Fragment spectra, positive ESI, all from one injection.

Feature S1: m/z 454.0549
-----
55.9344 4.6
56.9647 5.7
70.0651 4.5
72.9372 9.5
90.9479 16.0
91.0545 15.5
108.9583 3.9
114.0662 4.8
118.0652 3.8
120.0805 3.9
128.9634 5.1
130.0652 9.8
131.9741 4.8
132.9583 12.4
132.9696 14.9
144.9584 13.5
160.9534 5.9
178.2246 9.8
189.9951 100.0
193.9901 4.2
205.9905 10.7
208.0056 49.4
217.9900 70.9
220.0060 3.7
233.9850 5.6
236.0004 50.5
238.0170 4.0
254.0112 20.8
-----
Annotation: Fragments with one fitting formula: 130.0652 C9H8N+, 91.0545 C7H7+. Commonly read as 91.0545 (benzyl or tropylium), though other structures fit. CE 80.

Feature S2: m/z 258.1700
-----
51.9399 4.8
55.9344 8.3
56.9650 29.2
57.0334 15.9 C3H5O+
58.9326 5.4
63.9423 4.5
67.0542 5.3 C5H7+
69.0337 4.8 C4H5O+
69.0698 11.4 C5H9+
72.9371 5.4
79.0542 9.1 C6H7+
84.0806 13.1 C5H10N+
84.9597 6.7
85.0286 100.0 C4H5O2+
90.9476 8.6
91.0541 11.4 C7H7+
95.0491 6.6 C6H7O+
103.0543 7.8 C8H7+
115.0540 6.1 C9H7+
116.9661 12.1
117.0694 4.0 C9H9+
130.0649 6.8 C9H8N+
139.0541 6.8 C11H7+
145.0649 5.7 C10H9O+
152.0616 4.2
157.0644 10.0
184.0286 4.5
209.8593 4.0
-----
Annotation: Likely formula C13H23NO4 ([M+H]+, ion C13H24NO4+). This scan alone may not settle the call. Confidence 0.88. CE 80.

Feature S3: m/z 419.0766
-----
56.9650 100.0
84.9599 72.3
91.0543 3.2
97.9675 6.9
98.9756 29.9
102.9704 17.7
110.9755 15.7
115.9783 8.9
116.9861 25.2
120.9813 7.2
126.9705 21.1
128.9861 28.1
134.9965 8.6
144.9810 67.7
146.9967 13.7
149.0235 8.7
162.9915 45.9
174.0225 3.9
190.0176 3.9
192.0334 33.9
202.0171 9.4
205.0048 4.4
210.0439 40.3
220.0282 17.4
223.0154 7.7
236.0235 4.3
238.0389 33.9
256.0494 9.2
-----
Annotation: Likely calcium adduct ion: CaC17H19N2O8+. Confidence 0.64. CE 80.

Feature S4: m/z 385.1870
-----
75.9469 4.9
85.0284 4.5 C4H5O2+
141.0186 8.1 C6H5O4+
149.0965 100.0 C10H13O+
160.1261 4.8
178.2253 8.3
191.0707 5.8 C11H11O3+
191.1068 11.8 C12H15O2+
191.1184 13.9
191.1435 38.2 C13H19O+
209.0808 9.3 C11H13O4+
209.1154 19.5
209.1290 20.0
209.1543 70.6 C13H21O2+
227.0008 6.3
258.1161 4.5
265.0652 6.3
296.0693 5.5
319.8129 5.1
333.8294 6.7
338.9466 4.4
339.9442 10.0
342.9890 4.1
353.8582 6.9
385.1855 8.2 precursor
-----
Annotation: Best ion formula, uncertain: C19H29O8+. This ion alone may not settle the call. Confidence 0.74. CE 25.

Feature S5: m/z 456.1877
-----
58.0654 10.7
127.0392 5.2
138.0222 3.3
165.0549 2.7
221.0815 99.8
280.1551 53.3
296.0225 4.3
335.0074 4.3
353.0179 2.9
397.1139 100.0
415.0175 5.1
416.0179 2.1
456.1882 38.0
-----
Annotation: Mass differences fit C3H9N to 397.1139, C6H8O6 to 280.1551. Fragments with one fitting formula: 127.0392 C6H7O3+, 58.0654 C3H8N+. Formula candidates: C21H30NO10+ (66% of fragment height). CE 25.

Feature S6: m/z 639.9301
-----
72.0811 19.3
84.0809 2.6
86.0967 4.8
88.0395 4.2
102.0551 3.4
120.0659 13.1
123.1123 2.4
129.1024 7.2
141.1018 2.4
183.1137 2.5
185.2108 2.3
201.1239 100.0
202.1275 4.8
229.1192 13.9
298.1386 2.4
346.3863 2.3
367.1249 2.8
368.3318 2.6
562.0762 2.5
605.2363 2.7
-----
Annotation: Fragments with one fitting formula: 129.1024 C6H13N2O+, 120.0659 C4H10NO3+, 72.0811 C4H10N+. CE 25.

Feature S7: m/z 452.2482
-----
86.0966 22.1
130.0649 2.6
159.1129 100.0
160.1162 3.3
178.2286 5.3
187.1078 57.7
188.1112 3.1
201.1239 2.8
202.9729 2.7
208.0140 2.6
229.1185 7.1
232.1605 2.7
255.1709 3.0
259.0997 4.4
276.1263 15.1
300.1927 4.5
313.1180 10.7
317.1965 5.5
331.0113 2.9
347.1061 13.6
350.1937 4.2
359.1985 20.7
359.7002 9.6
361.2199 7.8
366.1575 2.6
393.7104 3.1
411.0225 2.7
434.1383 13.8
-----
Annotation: Best ion formula, uncertain: C20H38NO10+. This ion alone may not settle the call. Some main peaks are unassigned, so the spectrum may be mixed. CE 20.

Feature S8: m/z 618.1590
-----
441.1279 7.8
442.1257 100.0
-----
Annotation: Mass differences fit C6H8O6 to 442.1257. Formula candidates: C30H29NNaO12+ (59% of fragment height). CE 20.

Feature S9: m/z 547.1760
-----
155.8559 3.7
178.2277 6.7
224.0542 14.6
234.9458 4.8 C2N2NaO10+
236.9843 4.2
238.0697 8.4
252.0856 5.8
259.2048 3.4
268.0804 100.0
286.2926 3.8
291.7984 4.3
337.1022 6.6 C14H14N6NaO3+
365.0972 12.0
383.1071 9.9
383.7108 3.7
397.1230 9.4
402.3101 2.6
404.2775 3.3
407.4887 2.4
415.1331 22.2
441.6602 3.3
-----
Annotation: [M+Na]+ of C21H28N6O10; best candidate, uncertain: COC(=O)NC(C(=O)OC)C(O)Cc1c(C)nc2n(C)c3c(ncn3C3OC(CO)C(O)C3O)c(=O)n12. This ion alone may not settle the call. Confidence 0.53. CE 60.

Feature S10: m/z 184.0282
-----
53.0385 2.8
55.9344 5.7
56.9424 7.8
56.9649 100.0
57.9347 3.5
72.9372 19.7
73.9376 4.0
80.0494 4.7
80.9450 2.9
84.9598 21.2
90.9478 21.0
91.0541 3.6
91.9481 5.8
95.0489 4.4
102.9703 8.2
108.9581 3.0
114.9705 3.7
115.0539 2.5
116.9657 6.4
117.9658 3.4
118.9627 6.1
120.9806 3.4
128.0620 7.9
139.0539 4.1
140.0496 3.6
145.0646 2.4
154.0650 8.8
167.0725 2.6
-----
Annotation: Likely inorganic or metal-containing ion. Confidence 0.80. CE 80.

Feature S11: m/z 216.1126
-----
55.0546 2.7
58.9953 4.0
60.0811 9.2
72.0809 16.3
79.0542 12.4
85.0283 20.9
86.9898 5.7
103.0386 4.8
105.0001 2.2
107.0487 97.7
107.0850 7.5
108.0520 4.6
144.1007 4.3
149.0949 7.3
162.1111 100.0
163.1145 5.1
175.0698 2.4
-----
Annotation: Fragments with one fitting formula: 79.0542 C6H7+, 72.0809 C4H10N+, 60.0811 C3H10N+. CE 15.

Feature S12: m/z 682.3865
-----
63.9411 5.1
66.9625 5.7
153.1727 5.5
180.0141 5.5 C4H6NO7+
213.1235 17.9 C10H17N2O3+
240.1342 5.5 C11H18N3O3+
256.7754 5.0
260.0699 5.6
282.0070 7.9
300.0993 5.2
304.2510 4.8
311.1707 10.2 C13H27O8+
321.0122 5.3 C13H7NO9+•
342.1295 22.6 C14H20N3O7+
360.1401 5.4 C14H22N3O8+
386.7203 6.4
397.0219 6.0
398.0199 10.6
405.7347 4.8
413.1668 9.8 C17H25N4O8+
416.0293 19.7
431.1808 4.8
447.1360 5.6
470.2721 14.8 C20H36N7O6+
519.9453 5.6
578.9122 5.6
646.4930 5.7
682.3891 100.0 precursor
-----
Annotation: Likely formula C30H51N9O9 ([M+H]+, ion C30H52N9O9+). This scan alone may not settle the call. Confidence 0.81. CE 20.

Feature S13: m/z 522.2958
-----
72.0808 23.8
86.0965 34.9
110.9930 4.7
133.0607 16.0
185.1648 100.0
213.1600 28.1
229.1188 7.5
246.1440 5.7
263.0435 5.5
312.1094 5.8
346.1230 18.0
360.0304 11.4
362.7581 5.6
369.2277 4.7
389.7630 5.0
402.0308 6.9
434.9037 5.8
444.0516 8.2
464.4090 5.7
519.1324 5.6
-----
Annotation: Fragments with one fitting formula: 86.0965 C5H12N+, 72.0808 C4H10N+. Commonly read as 86.0965 (leucine or isoleucine immonium), though other structures fit. CE 25.

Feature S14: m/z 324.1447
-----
55.0542 13.7 C4H7+
55.9345 6.3
56.0495 5.3 C3H6N+
56.9649 31.2
57.0335 14.9 C3H5O+
60.0807 10.5 C3H10N+
65.0386 6.3 C5H5+
67.0542 6.6 C5H7+
70.0652 6.1 C4H8N+
77.0385 11.9 C6H5+
79.0542 19.4 C6H7+
84.0807 15.8 C5H10N+
84.9597 6.6
85.0286 100.0 C4H5O2+
91.0542 19.4 C7H7+
94.0651 5.9 C6H8N+
95.0493 26.3 C6H7O+
103.0542 7.5 C8H7+
105.0335 12.0 C7H5O+
105.0446 5.4
121.0759 15.8
130.0650 9.3 C9H8N+
130.9324 5.1
135.0442 76.1 C8H7O2+
135.0919 39.5
163.0864 13.6
221.1074 8.2
251.1176 9.5
-----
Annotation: Likely formula C16H21NO6 ([M+H]+, ion C16H22NO6+). Confidence 0.80. CE 80.

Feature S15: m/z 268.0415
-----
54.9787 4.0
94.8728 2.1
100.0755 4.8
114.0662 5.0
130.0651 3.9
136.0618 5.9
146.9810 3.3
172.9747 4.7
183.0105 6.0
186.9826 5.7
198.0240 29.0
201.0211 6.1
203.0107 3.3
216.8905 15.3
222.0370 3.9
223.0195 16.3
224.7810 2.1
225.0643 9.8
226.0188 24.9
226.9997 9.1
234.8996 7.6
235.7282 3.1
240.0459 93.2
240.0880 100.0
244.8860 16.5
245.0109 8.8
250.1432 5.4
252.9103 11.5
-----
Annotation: Mass differences fit CO to 240.0459, CH3NO to 223.0195. CE 25.

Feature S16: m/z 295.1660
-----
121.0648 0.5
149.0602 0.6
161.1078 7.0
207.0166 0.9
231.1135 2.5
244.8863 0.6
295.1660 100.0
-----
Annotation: Fragments with one fitting formula: 161.1078 C10H13N2+, 121.0648 C8H9O+. Formula candidates: C15H23N2O4+ (77% of fragment height). CE 25.

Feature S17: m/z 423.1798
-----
55.0177 3.2
56.9650 39.4
57.0334 7.7 C3H5O+
61.0106 5.5 C2H5S+
67.0541 5.9 C5H7+
68.0496 3.1
70.0652 3.8
72.0445 4.3 C3H6NO+
81.0337 3.8
84.9596 4.8
85.0286 100.0 C4H5O2+
86.0602 41.7 C4H8NO+
91.0543 3.5
95.0491 3.8
98.0599 7.0 C5H8NO+
99.0442 16.1 C5H7O2+
100.9909 4.2
116.9661 4.0
119.0018 14.2
133.0171 6.4
137.0120 4.2
145.0496 11.6 C6H9O4+
163.0277 7.5
167.1614 3.1
202.8458 3.1
299.9710 3.0
385.1901 3.4
396.4001 3.1
-----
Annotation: [M+H]+ of C17H30N2O8S; best candidate, uncertain: CC(C)(CO)C(O)C(=O)NCCC(=O)NCCSC(=O)CC(O)CCC(=O)O. This scan alone may not settle the call. Confidence 0.60. CE 80.
Ranked candidates for C17H30N2O8S [M+H]+: 0.60 CC(C)(CO)C(O)C(=O)NCCC(=O)NCCSC(=O)CC(O)CCC(=O)O | 0.40 none of these

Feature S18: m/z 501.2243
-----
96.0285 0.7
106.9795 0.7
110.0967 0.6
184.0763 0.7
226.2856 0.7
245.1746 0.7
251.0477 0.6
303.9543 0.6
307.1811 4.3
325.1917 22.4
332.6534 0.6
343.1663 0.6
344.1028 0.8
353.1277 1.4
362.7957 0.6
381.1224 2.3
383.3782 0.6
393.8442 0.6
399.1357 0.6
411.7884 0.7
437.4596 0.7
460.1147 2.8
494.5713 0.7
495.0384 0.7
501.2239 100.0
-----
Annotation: Mass differences fit C6H8O6 to 325.1917. Formula candidates: C21H38N2NaO8S+ (58% of fragment height). CE 25.

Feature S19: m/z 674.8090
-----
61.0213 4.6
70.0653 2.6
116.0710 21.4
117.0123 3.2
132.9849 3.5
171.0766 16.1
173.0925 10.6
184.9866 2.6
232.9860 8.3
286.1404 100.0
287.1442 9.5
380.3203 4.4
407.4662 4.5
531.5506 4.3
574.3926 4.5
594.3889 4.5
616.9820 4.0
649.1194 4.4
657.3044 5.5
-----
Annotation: Fragments with one fitting formula: 173.0925 C7H13N2O3+, 171.0766 C7H11N2O3+, 116.0710 C5H10NO2+. CE 25.

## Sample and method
Source given for the study: Homo sapiens
Project: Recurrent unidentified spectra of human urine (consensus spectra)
